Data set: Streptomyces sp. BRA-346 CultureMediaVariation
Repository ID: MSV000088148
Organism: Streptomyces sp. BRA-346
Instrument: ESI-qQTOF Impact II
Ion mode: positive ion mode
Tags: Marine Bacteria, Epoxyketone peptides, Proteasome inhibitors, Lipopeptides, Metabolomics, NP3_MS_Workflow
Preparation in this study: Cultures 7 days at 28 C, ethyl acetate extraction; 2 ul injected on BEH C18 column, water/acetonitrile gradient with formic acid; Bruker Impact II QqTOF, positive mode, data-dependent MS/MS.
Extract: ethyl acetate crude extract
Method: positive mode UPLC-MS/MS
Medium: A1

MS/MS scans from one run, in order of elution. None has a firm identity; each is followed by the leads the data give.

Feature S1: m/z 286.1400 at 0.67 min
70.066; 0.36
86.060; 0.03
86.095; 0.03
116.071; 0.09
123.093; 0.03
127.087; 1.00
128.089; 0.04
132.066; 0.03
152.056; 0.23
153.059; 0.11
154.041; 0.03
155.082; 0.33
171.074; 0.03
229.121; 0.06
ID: Best ion formula, uncertain: C12H20N3O5+. This spectrum alone may not be enough to confirm it. (p = 0.66).
Peak formulas, by exact mass: 70.066 C4H8N+; 116.071 C5H10NO2+ (C7H10N2O3 lost); 127.087 C6H11N2O+ (C6H9NO4 lost); 152.056 C4H10NO5+ (C8H10N2 lost); 155.082 C7H11N2O2+ (C5H9NO3 lost)

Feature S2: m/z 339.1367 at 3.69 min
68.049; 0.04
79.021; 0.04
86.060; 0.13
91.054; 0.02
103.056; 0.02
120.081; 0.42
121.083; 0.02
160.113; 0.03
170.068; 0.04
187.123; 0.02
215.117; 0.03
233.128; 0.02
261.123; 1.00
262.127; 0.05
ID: Ranked ion formulas (unconfirmed): C16H23N2O4S+ (score 0.59, explains 90%). Top candidate: [M+H]+ of C16H22N2O4S. Assuming C16H23N2O4S+: main product ions: 261.123 C14H17N2O3+, 120.081 C8H10N+, 86.060 C4H8NO+, 68.049 C4H6N+.

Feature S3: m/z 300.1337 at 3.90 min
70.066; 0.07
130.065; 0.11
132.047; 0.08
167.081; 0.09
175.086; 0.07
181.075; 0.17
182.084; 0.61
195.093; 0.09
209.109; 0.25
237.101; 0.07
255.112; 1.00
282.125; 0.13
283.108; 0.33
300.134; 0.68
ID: Likely formula C16H17N3O3 ([M+H]+, ion C16H18N3O3+). (p = 0.73).
Peak formulas, by exact mass: 70.066 C4H8N+; 130.065 C9H8N+ (C7H10N2O3 lost); 167.081 C8H11N2O2+ (C8H7NO lost); 175.086 C10H11N2O+ (C6H7NO2 lost); 181.075 C12H9N2+ (C4H9NO3 lost); 182.084 C12H10N2+•; 237.101 C15H13N2O+ (CH5NO2 lost); 255.112 C15H15N2O2+ (CH3NO lost); 283.108 C16H15N2O3+ (NH3 lost); 300.134 C16H18N3O3+ (precursor)

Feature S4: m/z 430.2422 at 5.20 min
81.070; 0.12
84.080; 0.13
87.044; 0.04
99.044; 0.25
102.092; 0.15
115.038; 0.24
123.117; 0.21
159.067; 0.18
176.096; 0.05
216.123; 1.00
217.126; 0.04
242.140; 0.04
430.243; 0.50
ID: [M+H]+ of C21H35NO8, probably COC(=O)CCC(=O)OCCN1C(C)(C)CC(OC(=O)CCC(=O)OC)CC1(C)C. Class: Carboxylic acids and derivatives. (p = 0.78).
Peak formulas, by exact mass: 81.070 C6H9+; 84.080 C5H10N+ tetrahydropyridinium (piperidine type); 87.044 C4H7O2+ (piece *CCC(=O)OC); 99.044 C5H7O2+; 102.092 C5H12NO+; 115.038 C5H7O3+ (piece *C(=O)CCC(=O)OC); 123.117 C9H15+; 159.067 C10H9NO+•; 216.123 C10H18NO4+; 430.243 C21H36NO8+ (precursor)
Chance of each structure for C21H35NO8 [M+H]+: COC(=O)CCC(=O)OCCN1C(C)(C)CC(OC(=O)CCC(=O)OC)CC1(C)C, p=0.78; something else, p=0.22

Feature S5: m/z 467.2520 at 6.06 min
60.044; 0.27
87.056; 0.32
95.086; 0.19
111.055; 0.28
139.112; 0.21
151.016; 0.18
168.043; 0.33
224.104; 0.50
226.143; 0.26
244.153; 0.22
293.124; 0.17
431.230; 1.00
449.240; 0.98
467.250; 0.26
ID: Losses from the precursor: H2O to 449.240, 2 H2O to 431.230. Small ions: 139.112 C9H15O+, 111.055 C5H7N2O+, 87.056 C3H7N2O+, 60.044 C2H6NO+. Ranked ion formulas (unconfirmed): C25H36N2NaO5+ (score 0.12, explains 77%).

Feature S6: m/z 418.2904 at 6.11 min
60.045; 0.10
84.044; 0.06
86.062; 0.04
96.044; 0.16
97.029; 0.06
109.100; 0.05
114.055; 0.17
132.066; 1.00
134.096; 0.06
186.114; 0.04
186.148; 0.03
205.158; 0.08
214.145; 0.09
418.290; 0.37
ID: Small ions: 134.096 C9H12N+, 132.066 C5H10NO3+, 114.055 C5H8NO2+, 109.100 C8H13+, 84.044 C4H6NO+, 60.045 C2H6NO+. Ranked ion formulas (unconfirmed): C20H40N3O6+ (score 0.19, explains 71%).

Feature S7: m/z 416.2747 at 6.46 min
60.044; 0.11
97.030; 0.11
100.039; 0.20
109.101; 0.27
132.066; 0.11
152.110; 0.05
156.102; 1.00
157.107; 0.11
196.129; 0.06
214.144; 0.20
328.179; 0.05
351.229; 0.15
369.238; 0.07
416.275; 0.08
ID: Small ions: 156.102 C8H14NO2+, 132.066 C5H10NO3+, 109.101 C8H13+, 100.039 C4H6NO2+, 60.044 C2H6NO+. Ranked ion formulas (unconfirmed): C20H38N3O6+ (score 0.24, explains 78%).

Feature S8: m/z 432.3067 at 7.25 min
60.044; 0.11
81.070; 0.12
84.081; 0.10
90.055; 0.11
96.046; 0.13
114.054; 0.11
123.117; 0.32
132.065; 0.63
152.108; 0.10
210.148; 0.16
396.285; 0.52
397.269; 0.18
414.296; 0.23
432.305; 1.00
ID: Likely formula C21H41N3O6 ([M+H]+, ion C21H42N3O6+). (p = 0.73).
Peak formulas, by exact mass: 60.044 C2H6NO+; 81.070 C6H9+; 84.081 C5H10N+; 90.055 C3H8NO2+; 123.117 C9H15+; 132.065 C5H10NO3+; 210.148 C12H20NO2+; 396.285 C21H38N3O4+ (2 H2O lost); 397.269 C21H37N2O5+ (H2O + NH3 lost); 414.296 C21H40N3O5+ (H2O lost); 432.305 C21H42N3O6+ (precursor)

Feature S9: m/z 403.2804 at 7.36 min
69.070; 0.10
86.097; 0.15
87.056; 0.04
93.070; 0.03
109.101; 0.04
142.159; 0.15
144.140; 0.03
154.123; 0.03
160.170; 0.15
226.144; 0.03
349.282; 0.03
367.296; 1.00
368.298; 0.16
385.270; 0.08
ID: Best ion formula, uncertain: C20H39N2O6+. This ion alone may not settle the call. Much of the strong signal is not assigned to this ion.

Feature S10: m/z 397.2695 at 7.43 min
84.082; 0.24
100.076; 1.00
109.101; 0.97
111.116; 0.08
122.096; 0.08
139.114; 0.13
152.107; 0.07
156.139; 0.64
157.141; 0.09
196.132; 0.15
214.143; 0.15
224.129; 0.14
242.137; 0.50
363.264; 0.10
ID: Likely formula C21H36N2O5 ([M+H]+, ion C21H37N2O5+). (p = 0.85).
Peak formulas, by exact mass: 100.076 C5H10NO+; 109.101 C8H13+; 111.116 C8H15+; 122.096 C8H12N+; 152.107 C9H14NO+; 156.139 C9H18NO+; 224.129 C12H18NO3+ (C9H19NO2 lost)

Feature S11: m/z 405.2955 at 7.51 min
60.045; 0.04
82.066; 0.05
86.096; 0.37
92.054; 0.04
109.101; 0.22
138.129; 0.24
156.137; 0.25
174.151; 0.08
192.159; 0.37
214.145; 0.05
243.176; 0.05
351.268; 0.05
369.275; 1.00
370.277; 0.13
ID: Losses from the precursor: 2 H2O to 369.275. Small ions: 109.101 C8H13+, 86.096 C5H12N+. Ranked ion formulas (unconfirmed): C20H41N2O6+ (score 0.33, explains 47%).

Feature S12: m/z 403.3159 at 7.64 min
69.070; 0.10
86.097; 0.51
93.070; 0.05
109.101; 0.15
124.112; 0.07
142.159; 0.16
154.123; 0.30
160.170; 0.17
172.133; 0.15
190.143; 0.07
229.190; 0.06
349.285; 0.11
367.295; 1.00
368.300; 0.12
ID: Losses from the precursor: 2 H2O to 367.295, 3 H2O to 349.285. Ranked ion formulas (unconfirmed): C21H43N2O5+ (score 0.52, explains 87%). Assuming C21H43N2O5+: fragments: 367.295 C21H39N2O3+, 349.285 C21H37N2O2+, 229.190 C12H25N2O2+, 190.143 C9H20NO3+, 172.133 C9H18NO2+, 160.170 C9H22NO+, 154.123 C9H16NO+, 142.159 C9H20N+, 124.112 C8H14N+, 109.101 C8H13+, 93.070 C7H9+, 86.097 C5H12N+, 69.070 C5H9+.

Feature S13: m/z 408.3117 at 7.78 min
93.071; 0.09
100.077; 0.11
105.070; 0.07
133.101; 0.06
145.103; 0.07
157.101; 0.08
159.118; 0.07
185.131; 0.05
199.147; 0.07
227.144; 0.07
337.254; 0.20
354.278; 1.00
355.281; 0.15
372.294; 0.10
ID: Ranked ion formulas (unconfirmed): C24H42NO4+ (score 0.63, explains 47%). Assuming C24H42NO4+: fragment formulas: 354.278 C24H36NO+, 337.254 C24H33O+, 159.118 C12H15+, 157.101 C12H13+, 133.101 C10H13+, 105.070 C8H9+, 100.077 C5H10NO+.

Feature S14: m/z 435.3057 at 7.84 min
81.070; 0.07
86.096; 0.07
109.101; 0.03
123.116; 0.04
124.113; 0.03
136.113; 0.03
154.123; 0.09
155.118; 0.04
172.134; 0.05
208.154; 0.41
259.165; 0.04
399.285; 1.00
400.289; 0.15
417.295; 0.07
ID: Likely formula C21H42N2O7 ([M+H]+, ion C21H43N2O7+). (p = 0.84).
Peak formulas, by exact mass: 81.070 C6H9+; 86.096 C5H12N+; 123.116 C9H15+; 154.123 C9H16NO+; 155.118 C8H15N2O+; 172.134 C9H18NO2+; 208.154 C9H22NO4+; 259.165 C12H23N2O4+ (C9H20O3 lost); 399.285 C21H39N2O5+ (2 H2O lost); 417.295 C21H41N2O6+ (H2O lost)

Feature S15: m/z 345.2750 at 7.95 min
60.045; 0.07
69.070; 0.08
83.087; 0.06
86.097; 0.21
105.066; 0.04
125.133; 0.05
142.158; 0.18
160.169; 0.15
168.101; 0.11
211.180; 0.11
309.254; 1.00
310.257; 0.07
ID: Best ion formula, uncertain: C18H37N2O4+. (p = 0.66).
Peak formulas, by exact mass: 69.070 C5H9+; 86.097 C5H12N+; 105.066 C3H9N2O2+; 125.133 C9H17+; 142.158 C9H20N+; 160.169 C9H22NO+ (C9H15NO3 lost); 168.101 C9H14NO2+ (C9H23NO2 lost); 211.180 C12H23N2O+ (C6H14O3 lost); 309.254 C18H33N2O2+ (2 H2O lost)

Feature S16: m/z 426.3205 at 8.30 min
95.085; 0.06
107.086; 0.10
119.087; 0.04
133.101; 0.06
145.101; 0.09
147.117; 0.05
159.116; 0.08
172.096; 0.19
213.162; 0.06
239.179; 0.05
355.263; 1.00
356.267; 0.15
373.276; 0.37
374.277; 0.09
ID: Best ion formula, uncertain: C24H44NO5+. This spectrum alone may not be enough to confirm it. (p = 0.56).
Peak formulas, by exact mass: 95.085 C7H11+; 107.086 C8H11+; 133.101 C10H13+; 145.101 C11H13+; 147.117 C11H15+; 159.116 C12H15+; 172.096 C8H14NO3+; 355.263 C24H35O2+ (H9NO3 lost)

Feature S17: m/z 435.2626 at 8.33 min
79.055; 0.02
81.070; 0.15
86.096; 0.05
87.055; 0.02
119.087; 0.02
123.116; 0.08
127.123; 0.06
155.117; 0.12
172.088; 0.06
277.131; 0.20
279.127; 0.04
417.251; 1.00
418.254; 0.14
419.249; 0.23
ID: Small ions: 127.123 C7H15N2+, 123.116 C9H15+, 81.070 C6H9+. Ranked ion formulas (unconfirmed): C20H40N2O6P+ (score 0.19, explains 73%).

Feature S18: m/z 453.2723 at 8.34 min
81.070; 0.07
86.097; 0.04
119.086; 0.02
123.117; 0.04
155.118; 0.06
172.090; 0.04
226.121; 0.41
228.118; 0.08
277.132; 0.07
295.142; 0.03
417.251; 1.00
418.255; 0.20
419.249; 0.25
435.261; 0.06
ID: Losses from the precursor: 2 H2O to 417.251. Small ions: 155.118 C8H15N2O+, 81.070 C6H9+.

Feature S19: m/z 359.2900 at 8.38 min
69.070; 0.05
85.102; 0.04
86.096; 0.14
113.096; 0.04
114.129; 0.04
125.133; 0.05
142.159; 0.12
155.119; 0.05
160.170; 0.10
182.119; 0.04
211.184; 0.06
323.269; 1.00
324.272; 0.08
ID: Best ion formula, uncertain: C19H39N2O4+. (p = 0.55).
Peak formulas, by exact mass: 69.070 C5H9+; 85.102 C6H13+; 86.096 C5H12N+; 125.133 C9H17+; 142.159 C9H20N+; 155.119 C8H15N2O+; 160.170 C9H22NO+ (C10H17NO3 lost); 323.269 C19H35N2O2+ (2 H2O lost)
Chance of each structure for C19H38N2O4 [M+H]+: CC(C)C(NC(=O)C(C)(C)C(=O)NC(C(C)C)C(C)(C)O)C(C)(C)O, p=0.13; something else, p=0.87

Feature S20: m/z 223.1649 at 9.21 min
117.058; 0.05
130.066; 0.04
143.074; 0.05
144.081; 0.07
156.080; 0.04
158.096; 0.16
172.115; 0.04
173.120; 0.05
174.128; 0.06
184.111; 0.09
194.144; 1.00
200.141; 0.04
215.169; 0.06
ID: No annotation.

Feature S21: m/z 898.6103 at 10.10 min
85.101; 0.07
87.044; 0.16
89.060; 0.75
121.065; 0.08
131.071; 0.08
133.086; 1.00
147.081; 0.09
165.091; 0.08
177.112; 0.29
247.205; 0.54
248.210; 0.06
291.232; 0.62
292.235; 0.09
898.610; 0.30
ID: [M+NH4]+ of C45H84O16; a weak lead is CCCCCCCCCc1ccc(OCCOCCOCCOCCOCCOCCOCCOCCOCCOCCOCCOCCOCCOCCOCCO)cc1 or something close to it. (p = 0.52).
Peak formulas, by exact mass: 85.101 C6H13+; 87.044 C4H7O2+; 89.060 C4H9O2+; 121.065 C8H9O+; 131.071 C6H11O3+; 133.086 C6H13O3+; 147.081 C10H11O+; 165.091 C10H13O2+; 177.112 C8H17O4+; 247.205 C17H27O+; 291.232 C19H31O2+; 898.610 C45H88NO16+ (precursor)
Chance of each structure for C45H84O16 [M+NH4]+: CCCCCCCCCc1ccc(OCCOCCOCCOCCOCCOCCOCCOCCOCCOCCOCCOCCOCCOCCOCCO)cc1, p=0.39; CCC(C)CCC(CC)c1ccc(OCCOCCOCCOCCOCCOCCOCCOCCOCCOCCOCCOCCOCCOCCOCCO)cc1, p=0.04; something else, p=0.57

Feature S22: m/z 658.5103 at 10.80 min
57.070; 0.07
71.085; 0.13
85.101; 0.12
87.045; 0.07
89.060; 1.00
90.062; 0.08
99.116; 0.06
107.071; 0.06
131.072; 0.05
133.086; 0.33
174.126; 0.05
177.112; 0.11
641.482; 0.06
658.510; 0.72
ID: [M+NH4]+ of C33H68O11; a weak lead is C13-Alcohol-10-ethoxylate, CCCCCCCCCCCCCOCCOCCOCCOCCOCCOCCOCCOCCOCCOCCO or something close to it. Class: Organooxygen compounds. (p = 0.52).
Peak formulas, by exact mass: 57.070 C4H9+; 71.085 C5H11+; 85.101 C6H13+; 89.060 C4H9O2+; 99.116 C7H15+; 133.086 C6H13O3+; 177.112 C8H17O4+; 641.482 C33H69O11+ (NH3 lost); 658.510 C33H72NO11+ (precursor)
Chance of each structure for C33H68O11 [M+NH4]+: C13-Alcohol-10-ethoxylate, CCCCCCCCCCCCCOCCOCCOCCOCCOCCOCCOCCOCCOCCOCCO, p=0.38; CC(C)CCCCCCCCCCOCCOCCOCCOCCOCCOCCOCCOCCOCCOCCO, p=0.04; something else, p=0.58

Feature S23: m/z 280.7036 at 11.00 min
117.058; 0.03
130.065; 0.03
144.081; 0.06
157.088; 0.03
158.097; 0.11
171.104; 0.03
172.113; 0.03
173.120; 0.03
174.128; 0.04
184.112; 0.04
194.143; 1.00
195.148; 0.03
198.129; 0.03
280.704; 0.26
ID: Unknown.
